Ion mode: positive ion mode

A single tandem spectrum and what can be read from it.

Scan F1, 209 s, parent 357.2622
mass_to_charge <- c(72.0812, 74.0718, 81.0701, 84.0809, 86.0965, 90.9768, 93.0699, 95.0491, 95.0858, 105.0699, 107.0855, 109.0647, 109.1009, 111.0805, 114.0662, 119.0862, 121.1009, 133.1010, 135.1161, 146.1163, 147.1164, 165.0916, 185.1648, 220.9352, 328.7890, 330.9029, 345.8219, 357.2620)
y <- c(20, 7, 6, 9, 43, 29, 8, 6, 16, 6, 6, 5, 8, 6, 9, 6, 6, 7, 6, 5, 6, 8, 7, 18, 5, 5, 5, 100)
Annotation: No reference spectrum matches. Formula: undetermined. Low-mass fragments fit 147.1164 C11H15+, 133.1010 C10H13+, 121.1009 C9H13+, 119.0862 C9H11+, 114.0662 C4H8N3O+, 111.0805 C7H11O+, 109.1009 C8H13+, 107.0855 C8H11+, 105.0699 C8H9+, 95.0858 C7H11+, 95.0491 C6H7O+, 93.0699 C7H9+, 86.0965 C5H12N+, 84.0809 C5H10N+, 81.0701 C6H9+, 74.0718 C2H8N3+, 72.0812 C4H10N+.
